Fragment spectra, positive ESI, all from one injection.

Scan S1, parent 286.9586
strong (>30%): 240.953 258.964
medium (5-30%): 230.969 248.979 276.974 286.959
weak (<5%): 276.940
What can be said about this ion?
Reads as inorganic or metal-containing ion. tR 34 s.

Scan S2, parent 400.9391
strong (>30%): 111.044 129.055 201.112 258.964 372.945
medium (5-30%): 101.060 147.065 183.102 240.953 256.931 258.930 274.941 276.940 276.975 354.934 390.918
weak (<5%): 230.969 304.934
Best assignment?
Reads as inorganic or metal-containing ion. tR 35 s.

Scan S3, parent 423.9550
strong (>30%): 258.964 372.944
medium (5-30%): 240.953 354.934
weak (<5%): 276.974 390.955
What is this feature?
Reads as inorganic or metal-containing ion. tR 35 s.

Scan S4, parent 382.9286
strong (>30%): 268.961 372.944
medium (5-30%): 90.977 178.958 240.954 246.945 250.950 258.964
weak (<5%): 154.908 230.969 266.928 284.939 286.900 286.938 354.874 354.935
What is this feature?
Reads as inorganic or metal-containing ion. tR 35 s.

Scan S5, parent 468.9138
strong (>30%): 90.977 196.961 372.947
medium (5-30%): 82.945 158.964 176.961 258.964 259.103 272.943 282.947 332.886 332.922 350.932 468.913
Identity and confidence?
Reads as inorganic or metal-containing ion. tR 35 s.

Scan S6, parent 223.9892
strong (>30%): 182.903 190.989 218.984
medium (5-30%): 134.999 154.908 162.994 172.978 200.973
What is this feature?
Reads as inorganic or metal-containing ion. tR 36 s.

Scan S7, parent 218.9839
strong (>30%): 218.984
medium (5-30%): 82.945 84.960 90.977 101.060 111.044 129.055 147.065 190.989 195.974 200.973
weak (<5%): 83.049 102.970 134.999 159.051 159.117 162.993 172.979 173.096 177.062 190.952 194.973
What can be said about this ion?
Reads as inorganic or metal-containing ion. A better scan would help confirm this. tR 36 s.

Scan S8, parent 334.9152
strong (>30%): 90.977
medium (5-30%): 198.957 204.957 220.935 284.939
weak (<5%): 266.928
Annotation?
Reads as inorganic or metal-containing ion. tR 36 s.

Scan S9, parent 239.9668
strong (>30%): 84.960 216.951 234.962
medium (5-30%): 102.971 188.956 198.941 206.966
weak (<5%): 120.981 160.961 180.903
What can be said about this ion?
Reads as inorganic or metal-containing ion. tR 37 s.

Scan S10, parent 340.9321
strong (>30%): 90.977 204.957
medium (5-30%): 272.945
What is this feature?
Reads as inorganic or metal-containing ion. tR 37 s.

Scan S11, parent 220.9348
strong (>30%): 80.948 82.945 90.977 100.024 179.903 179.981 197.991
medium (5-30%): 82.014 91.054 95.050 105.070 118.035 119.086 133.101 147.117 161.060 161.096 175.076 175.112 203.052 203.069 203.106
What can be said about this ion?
Reads as inorganic or metal-containing ion. A better scan would help confirm this. tR 38 s.

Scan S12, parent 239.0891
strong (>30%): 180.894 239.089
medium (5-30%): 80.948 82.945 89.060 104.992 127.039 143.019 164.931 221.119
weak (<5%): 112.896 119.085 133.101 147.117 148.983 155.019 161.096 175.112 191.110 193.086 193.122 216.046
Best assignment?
The ion is C10H16NaO5+. A better scan would help confirm this. Some main peaks are unassigned, so the spectrum may be mixed. tR 38 s.

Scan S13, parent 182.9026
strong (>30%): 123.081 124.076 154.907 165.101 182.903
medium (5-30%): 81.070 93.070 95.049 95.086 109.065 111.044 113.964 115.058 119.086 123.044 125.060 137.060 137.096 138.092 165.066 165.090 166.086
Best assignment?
Reads as inorganic or metal-containing ion. A better scan would help confirm this. tR 39 s.

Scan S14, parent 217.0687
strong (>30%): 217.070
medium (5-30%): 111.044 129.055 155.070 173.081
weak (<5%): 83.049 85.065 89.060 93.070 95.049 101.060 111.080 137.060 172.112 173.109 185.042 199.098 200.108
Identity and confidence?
Tentative composition C7H14NaO6+. A better scan would help confirm this. tR 39 s.

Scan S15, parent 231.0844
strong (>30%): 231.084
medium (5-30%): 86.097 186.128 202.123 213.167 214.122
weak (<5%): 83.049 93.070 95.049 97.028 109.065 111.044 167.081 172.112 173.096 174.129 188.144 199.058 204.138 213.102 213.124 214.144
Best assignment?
Precursor loses CH4O to 199.058. Fragments with one fitting formula: 173.096 C12H13O+, 167.081 C8H11N2O2+, 97.028 C5H5O2+, 95.049 C6H7O+, 93.070 C7H9+. No confident formula. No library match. tR 40 s.

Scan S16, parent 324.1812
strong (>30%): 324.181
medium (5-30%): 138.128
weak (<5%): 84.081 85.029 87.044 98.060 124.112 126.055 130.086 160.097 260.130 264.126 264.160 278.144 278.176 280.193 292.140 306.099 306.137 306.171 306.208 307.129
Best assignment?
Tentative composition C17H26NO5+. A better scan would help confirm this. tR 41 s.
Ranked candidates: 6% Tenulin, CC1CC2OC(=O)C3(C)C2C(OC3(C)O)C2(C)C(=O)C=CC12 as [M+NH4]+ | 5% 17-hydroxylated guignardone A, C=C(CO)C1CCC2(C)OC3=C(CC12)C(=O)C1(O)COC3C1 as [M+NH4]+ | 4% Alloxydim, C=CCON=C(CCC)C1=C(O)C(C(=O)OC)C(C)(C)CC1=O as [M+H]+ | 85% something else
Annotated peaks: 324.181 precursor | 306.171 C17H24NO4+ loss of H2O | 278.176 C16H24NO3+ loss of CH2O2 | 264.160 C15H22NO3+ loss of C2H4O2 | 160.097 C7H14NO3+ | 138.128 C9H16N+ | 130.086 C6H12NO2+ | 126.055 C6H8NO2+ | 124.112 C8H14N+ | 98.060 C5H8NO+ | 87.044 C4H7O2+ | 85.029 C4H5O2+ | 84.081 C5H10N+

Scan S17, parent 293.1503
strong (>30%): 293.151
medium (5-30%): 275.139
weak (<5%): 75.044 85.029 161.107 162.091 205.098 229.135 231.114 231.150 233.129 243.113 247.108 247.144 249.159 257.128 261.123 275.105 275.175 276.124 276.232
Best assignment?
Tentatively Epiderstatin, CC1CC(C)C(O)=NC1=CC(=O)CC1CC(=O)N=C(O)C1 (C15H20N2O4, [M+H]+). tR 41 s.
Ranked candidates for C15H20N2O4 [M+H]+: 53% Epiderstatin, CC1CC(C)C(O)=NC1=CC(=O)CC1CC(=O)N=C(O)C1 | 3% CC1(C)CC(=N)C(=C(O)CC2CC(=O)NC(=O)C2)C(=O)C1 | 44% something else
Annotated peaks: 293.151 precursor | 275.139 C15H19N2O3+ loss of H2O | 261.123 C14H17N2O3+ loss of CH4O | 257.128 C15H17N2O2+ loss of 2 H2O | 249.159 C14H21N2O2+ loss of CO2 | 247.144 C14H19N2O2+ loss of CH2O2 | 243.113 C14H15N2O2+ loss of CH6O2 | 233.129 C13H17N2O2+ loss of C2H4O2 | 231.150 C14H19N2O+ loss of CH2O3 | 229.135 C14H17N2O+ loss of CH2O2 + H2O | 162.091 C10H12NO+ | 85.029 C4H5O2+

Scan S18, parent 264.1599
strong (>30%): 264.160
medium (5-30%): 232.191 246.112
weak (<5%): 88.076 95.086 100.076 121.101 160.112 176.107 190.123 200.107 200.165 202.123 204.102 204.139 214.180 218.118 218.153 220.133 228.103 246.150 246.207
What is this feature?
The ion is C15H22NO3+. tR 41 s.

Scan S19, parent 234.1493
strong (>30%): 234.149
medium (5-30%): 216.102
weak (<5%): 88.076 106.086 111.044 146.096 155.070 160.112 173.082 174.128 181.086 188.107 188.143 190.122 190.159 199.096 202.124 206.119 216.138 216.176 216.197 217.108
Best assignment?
The ion is C14H20NO2+. tR 41 s.

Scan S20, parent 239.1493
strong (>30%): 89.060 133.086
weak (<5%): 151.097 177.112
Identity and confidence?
[M+H]+ of C10H22O6, probably pentaethylene glycol, OCCOCCOCCOCCOCCO. Likely class: Organooxygen compounds. tR 42 s.
Ranked candidates for C10H22O6 [M+H]+: 90% pentaethylene glycol, OCCOCCOCCOCCOCCO | 10% something else
Annotated peaks: 133.086 C6H13O3+ | 89.060 C4H9O2+

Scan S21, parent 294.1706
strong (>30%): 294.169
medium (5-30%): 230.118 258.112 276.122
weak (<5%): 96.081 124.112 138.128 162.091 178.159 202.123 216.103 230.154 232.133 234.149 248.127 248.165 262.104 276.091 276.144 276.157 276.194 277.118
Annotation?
Fragments with one fitting formula: 138.128 C9H16N+, 124.112 C8H14N+, 96.081 C6H10N+. No confident formula. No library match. tR 42 s.

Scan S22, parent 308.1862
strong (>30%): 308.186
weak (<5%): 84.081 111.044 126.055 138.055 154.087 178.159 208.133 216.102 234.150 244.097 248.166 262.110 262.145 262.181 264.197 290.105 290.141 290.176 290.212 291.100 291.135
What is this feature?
Tentative composition C17H26NO4+. A better scan would help confirm this. tR 42 s.
Annotated peaks: 308.186 precursor | 290.176 C17H24NO3+ loss of H2O | 264.197 C16H26NO2+ loss of CO2 | 262.181 C16H24NO2+ loss of CH2O2 | 248.166 C15H22NO2+ loss of C2H4O2 | 234.150 C14H20NO2+ loss of C3H6O2 | 208.133 C12H18NO2+ | 178.159 C12H20N+ | 154.087 C8H12NO2+ | 138.055 C7H8NO2+ | 126.055 C6H8NO2+ | 111.044 C6H7O2+ | 84.081 C5H10N+

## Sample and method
Source given for the study: environmental samples
Acquired on: Q Exactive
Study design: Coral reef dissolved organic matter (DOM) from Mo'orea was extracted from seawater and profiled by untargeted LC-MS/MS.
Setting: coral reef, Mo'orea
Method: Q Exactive LC-MS/MS, PPL extract
Material: seawater DOM (PPL extract)
Dataset: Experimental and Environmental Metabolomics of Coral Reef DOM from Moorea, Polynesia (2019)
